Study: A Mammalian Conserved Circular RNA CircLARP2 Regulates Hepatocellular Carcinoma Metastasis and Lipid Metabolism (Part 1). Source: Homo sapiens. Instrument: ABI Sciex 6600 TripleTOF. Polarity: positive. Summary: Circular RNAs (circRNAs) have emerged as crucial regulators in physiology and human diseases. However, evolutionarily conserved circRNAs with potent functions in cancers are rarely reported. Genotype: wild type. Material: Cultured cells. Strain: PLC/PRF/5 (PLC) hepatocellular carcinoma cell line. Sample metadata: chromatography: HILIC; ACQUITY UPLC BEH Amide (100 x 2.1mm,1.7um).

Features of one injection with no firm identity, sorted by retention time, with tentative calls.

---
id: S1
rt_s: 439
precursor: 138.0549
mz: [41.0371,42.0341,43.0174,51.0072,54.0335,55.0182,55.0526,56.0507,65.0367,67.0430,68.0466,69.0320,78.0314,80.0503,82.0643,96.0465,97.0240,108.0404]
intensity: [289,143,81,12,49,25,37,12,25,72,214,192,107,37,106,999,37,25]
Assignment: The ion is C7H8NO2+. Possibly formed in the source. Much of the strong signal is not assigned to this ion.

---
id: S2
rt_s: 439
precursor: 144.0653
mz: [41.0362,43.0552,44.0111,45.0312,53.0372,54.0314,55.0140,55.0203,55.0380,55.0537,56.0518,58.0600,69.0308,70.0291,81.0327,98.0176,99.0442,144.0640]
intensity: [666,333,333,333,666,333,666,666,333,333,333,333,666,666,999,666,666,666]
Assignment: Tentative composition C6H10NO3+. Much of the strong signal is not assigned to this ion.

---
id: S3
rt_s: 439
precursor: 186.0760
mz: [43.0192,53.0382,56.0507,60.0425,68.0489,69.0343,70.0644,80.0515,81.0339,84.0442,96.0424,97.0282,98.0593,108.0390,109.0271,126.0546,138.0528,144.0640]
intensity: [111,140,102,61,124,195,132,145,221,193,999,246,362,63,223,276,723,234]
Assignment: The ion is C8H12NO4+. Confidence 1.00.
Fragment ions: 43.0192: C2H3O+; 53.0382: C4H5+; 56.0507: C3H6N+; 68.0489: C4H6N+; 69.0343: C4H5O+; 70.0644: C4H8N+; 81.0339: C5H5O+; 84.0442: C4H6NO+; 97.0282: C5H5O2+ (loss of C3H7NO2); 98.0593: C5H8NO+ (loss of C3H4O3); 109.0271: C6H5O2+ (loss of C2H7NO2); 126.0546: C6H8NO2+ (loss of C2H4O2); 144.0640: C6H10NO3+ (loss of C2H2O)

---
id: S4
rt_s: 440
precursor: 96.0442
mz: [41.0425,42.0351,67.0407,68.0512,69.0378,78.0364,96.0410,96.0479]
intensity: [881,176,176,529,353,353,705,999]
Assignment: The ion is C5H6NO+. Possibly formed in the source.

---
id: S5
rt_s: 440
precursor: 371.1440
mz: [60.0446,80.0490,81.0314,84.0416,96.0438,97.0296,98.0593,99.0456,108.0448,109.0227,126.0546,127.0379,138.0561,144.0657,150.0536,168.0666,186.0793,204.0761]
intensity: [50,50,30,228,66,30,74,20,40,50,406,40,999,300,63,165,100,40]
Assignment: Likely formula C16H22N2O8 ([M+H]+, ion C16H23N2O8+). Confidence 0.78.
Fragment ions: 60.0446: C2H6NO+; 80.0490: C5H6N+; 96.0438: C5H6NO+; 98.0593: C5H8NO+; 108.0448: C6H6NO+; 126.0546: C6H8NO2+; 127.0379: C6H7O3+; 138.0561: C7H8NO2+; 144.0657: C6H10NO3+; 150.0536: C8H8NO2+; 168.0666: C8H10NO3+

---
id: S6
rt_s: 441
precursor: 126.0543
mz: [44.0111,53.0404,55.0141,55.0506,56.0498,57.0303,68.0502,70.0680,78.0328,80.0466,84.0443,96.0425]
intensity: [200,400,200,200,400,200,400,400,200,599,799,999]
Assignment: Tentative composition C6H8NO2+.

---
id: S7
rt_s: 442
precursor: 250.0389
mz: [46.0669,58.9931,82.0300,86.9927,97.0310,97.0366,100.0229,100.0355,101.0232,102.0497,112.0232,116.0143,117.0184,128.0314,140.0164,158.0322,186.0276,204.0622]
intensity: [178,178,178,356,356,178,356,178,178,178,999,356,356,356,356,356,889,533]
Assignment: Likely formula C8H11NO6S ([M+H]+, ion C8H12NO6S+). Likely class: Carboxylic acids and derivatives. Confidence 0.74.
Chance of each structure for C8H11NO6S [M+H]+: O=C(O)CCC(=O)C(=O)NC(CS)C(=O)O (in silico): 0.07; O=C(CCC(=O)C(=O)O)NC(CS)C(=O)O (in silico): 0.04; other: 0.89
Fragment ions: 82.0300: C4H4NO+; 100.0229: C4H6NS+; 101.0232: C4H5O3+; 112.0232: CH6NO5+; 117.0184: C4H5O4+; 140.0164: C6H6NOS+

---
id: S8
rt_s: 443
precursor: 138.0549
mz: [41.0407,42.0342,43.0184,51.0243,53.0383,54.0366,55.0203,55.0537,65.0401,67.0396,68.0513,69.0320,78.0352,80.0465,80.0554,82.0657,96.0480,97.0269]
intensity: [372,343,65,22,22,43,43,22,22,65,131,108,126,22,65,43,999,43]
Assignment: The ion is C7H8NO2+. A better scan would help confirm this. Much of the strong signal is not assigned to this ion.

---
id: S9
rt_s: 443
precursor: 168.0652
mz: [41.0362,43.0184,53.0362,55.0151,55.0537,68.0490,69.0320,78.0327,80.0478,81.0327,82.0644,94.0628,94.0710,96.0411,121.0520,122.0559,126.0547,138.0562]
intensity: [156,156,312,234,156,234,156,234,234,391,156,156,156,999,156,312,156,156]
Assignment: The ion is C8H10NO3+.

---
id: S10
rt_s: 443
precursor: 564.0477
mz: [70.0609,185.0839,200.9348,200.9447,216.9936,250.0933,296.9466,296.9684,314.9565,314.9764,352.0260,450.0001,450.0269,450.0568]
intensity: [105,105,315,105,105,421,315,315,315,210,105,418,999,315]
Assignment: Tentative composition C15H21N5NaO13P2+. Likely class: Purine nucleotides. A better scan would help confirm this. Confidence 0.68.

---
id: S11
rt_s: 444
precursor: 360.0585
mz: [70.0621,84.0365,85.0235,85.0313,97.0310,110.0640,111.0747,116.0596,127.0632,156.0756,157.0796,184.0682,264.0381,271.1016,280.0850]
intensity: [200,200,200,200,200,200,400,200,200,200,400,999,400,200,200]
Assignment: No formula scored well. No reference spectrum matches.

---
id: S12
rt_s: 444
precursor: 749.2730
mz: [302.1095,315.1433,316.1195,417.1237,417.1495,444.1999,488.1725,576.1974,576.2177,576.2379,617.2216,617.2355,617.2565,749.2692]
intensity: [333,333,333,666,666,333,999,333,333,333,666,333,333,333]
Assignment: Likely formula C28H48N2O21 ([M+H]+, ion C28H49N2O21+). A better scan would help confirm this. Confidence 0.75.
Fragment ions: 302.1095: C9H20NO10+; 315.1433: C15H23O7+; 316.1195: C17H18NO5+; 417.1237: C14H25O14+; 417.1495: C17H25N2O10+; 576.1974: C17H38NO20+; 576.2177: C21H38NO17+; 617.2355: C23H41N2O17+

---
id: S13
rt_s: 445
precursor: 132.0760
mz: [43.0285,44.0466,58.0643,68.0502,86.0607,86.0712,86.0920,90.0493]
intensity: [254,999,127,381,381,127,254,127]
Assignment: Likely formula C4H9N3O2 ([M+H]+, ion C4H10N3O2+). Much of the strong signal is not assigned to this ion.

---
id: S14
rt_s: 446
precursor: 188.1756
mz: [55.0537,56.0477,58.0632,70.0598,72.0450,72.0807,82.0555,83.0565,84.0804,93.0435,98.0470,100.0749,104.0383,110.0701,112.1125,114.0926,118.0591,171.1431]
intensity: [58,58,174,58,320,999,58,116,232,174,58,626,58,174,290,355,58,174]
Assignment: Likely N1-Acetylspermidine, CC(=O)NCCCNCCCCN (C9H21N3O, [M+H]+). Likely class: Carboximidic acids and derivatives. A better scan would help confirm this. Confidence 0.83.
Chance of each structure for C9H21N3O [M+H]+: N1-Acetylspermidine, CC(=O)NCCCNCCCCN: 0.83; other: 0.17
Fragment ions: 55.0537: C4H7+; 72.0450: C3H6NO+; 72.0807: C4H10N+ (*CCCCN); 84.0804: C5H10N+; 100.0749: C5H10NO+ (*CCCNC(C)=O); 112.1125: C7H14N+ (loss of C2H8N2O); 114.0926: C6H12NO+ (loss of C3H10N2)

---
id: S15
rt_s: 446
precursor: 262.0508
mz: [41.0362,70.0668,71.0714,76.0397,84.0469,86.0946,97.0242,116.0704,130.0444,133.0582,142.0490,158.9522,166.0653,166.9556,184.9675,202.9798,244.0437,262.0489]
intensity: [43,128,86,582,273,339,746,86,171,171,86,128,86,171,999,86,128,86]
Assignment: Small ions: 116.0704 C5H10NO2+, 76.0397 C2H6NO2+. No formula scored well. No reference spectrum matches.

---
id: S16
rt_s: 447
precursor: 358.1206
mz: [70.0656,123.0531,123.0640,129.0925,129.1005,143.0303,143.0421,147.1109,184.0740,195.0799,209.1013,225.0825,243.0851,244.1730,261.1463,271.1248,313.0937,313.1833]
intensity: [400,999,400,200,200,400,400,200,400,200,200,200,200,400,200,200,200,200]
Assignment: Small ions: 70.0656 C4H8N+. Often a marker: 70.0656 (proline immonium); isomers are possible. Formula candidates: C12H21N3NaO8+, score 0.37. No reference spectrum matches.

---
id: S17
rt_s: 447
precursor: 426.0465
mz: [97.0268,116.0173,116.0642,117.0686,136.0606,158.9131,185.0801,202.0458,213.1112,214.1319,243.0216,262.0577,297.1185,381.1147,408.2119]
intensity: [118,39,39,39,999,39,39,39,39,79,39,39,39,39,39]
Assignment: Likely formula C11H16N5O9PS ([M+H]+, ion C11H17N5O9PS+). A better scan would help confirm this. Confidence 0.80.
Chance of each structure for C11H16N5O9PS [M+H]+: CS(=O)(=O)OP(=O)(O)OCC1OC(n2cnc3c(N)ncnc32)C(O)C1O (in silico): 0.14; Nc1ncnc2c1ncn2C1OC(COP(=O)(O)CS(=O)(=O)O)C(O)C1O: 0.03; other: 0.83

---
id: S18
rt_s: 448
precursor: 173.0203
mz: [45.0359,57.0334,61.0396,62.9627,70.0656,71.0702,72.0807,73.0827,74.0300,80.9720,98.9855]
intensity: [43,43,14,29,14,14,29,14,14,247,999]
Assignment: The ion is C3H10O6P+. A better scan would help confirm this.

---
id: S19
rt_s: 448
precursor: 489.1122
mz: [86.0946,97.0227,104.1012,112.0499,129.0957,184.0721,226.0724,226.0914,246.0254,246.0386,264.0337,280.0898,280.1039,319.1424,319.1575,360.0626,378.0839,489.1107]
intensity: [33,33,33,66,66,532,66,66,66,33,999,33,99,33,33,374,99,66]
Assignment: The ion is C14H27N4O11P2+. Likely class: Pyrimidine nucleotides. A better scan would help confirm this. Confidence 0.94.
Fragment ions: 112.0499: C4H6N3O+; 378.0839: C9H22N3O9P2+; 489.1107: precursor

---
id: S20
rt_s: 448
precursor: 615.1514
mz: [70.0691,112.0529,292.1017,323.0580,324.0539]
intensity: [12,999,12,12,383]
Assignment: [M+H]+ of C20H31N4O16P; best candidate, uncertain: CMP-N-acetyl-beta-neuraminate, CC(=O)NC1C(O)CC(OP(=O)(O)OCC2OC(n3ccc(N)nc3=O)C(O)C2O)(C(=O)O)OC1C(O)C(O)CO. Confidence 0.66.
Chance of each structure for C20H31N4O16P [M+H]+: CMP-N-acetyl-beta-neuraminate, CC(=O)NC1C(O)CC(OP(=O)(O)OCC2OC(n3ccc(N)nc3=O)C(O)C2O)(C(=O)O)OC1C(O)C(O)CO: 0.66; other: 0.34

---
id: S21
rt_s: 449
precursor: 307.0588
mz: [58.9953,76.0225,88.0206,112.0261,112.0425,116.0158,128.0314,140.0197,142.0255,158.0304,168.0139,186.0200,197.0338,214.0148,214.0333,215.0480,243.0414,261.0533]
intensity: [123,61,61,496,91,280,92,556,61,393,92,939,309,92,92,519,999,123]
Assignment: Likely formula C10H14N2O7S ([M+H]+, ion C10H15N2O7S+). Likely class: Carboxylic acids and derivatives. A better scan would help confirm this. Confidence 0.91.
Fragment ions: 58.9953: C2H3S+; 76.0225: C2H6NS+; 88.0206: C3H6NS+; 116.0158: C4H6NOS+; 140.0197: C2H6NO6+; 158.0304: C2H8NO7+; 168.0139: C3H6NO7+; 214.0148: C8H8NO4S+ (loss of C2H7NO3); 214.0333: C8H8NO6+ (loss of C2H7NOS); 215.0480: C8H11N2O3S+ (loss of C2H4O4); 243.0414: C9H11N2O4S+ (loss of CH2O2 + H2O); 261.0533: C9H13N2O5S+ (loss of CH2O2)

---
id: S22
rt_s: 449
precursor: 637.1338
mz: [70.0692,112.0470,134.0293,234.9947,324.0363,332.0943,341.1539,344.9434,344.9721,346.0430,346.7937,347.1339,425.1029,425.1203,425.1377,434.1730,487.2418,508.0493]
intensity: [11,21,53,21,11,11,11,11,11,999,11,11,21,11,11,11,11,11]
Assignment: Likely CMP-N-acetyl-beta-neuraminate, CC(=O)NC1C(O)CC(OP(=O)(O)OCC2OC(n3ccc(N)nc3=O)C(O)C2O)(C(=O)O)OC1C(O)C(O)CO (C20H31N4O16P, [M+Na]+). Likely class: Pyrimidine nucleotides. Confidence 0.78.
Chance of each structure for C20H31N4O16P [M+Na]+: CMP-N-acetyl-beta-neuraminate, CC(=O)NC1C(O)CC(OP(=O)(O)OCC2OC(n3ccc(N)nc3=O)C(O)C2O)(C(=O)O)OC1C(O)C(O)CO: 0.78; other: 0.22

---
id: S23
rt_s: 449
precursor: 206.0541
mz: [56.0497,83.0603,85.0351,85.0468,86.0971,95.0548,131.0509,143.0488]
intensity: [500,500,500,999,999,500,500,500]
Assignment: The ion is C5H14NNaO4P+. Another ion of the same compound would help confirm this.

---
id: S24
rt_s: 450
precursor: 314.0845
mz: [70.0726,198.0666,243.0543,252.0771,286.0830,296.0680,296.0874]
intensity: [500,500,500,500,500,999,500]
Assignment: The ion is C11H17NNaO8+. Another ion of the same compound would help confirm this. Much of the strong signal is not assigned to this ion.

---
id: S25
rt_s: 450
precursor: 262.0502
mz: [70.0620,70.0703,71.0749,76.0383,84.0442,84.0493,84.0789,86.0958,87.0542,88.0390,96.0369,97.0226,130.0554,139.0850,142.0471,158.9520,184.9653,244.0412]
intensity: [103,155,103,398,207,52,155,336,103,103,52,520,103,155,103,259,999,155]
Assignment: Neutral losses: H2O to 244.0412. Small ions: 88.0390 C3H6NO2+, 87.0542 C3H7N2O+, 84.0442 C4H6NO+, 76.0383 C2H6NO2+. Often a marker: 84.0442 (glutamate or glutamine fragment); isomers are possible. No formula scored well. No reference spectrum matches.
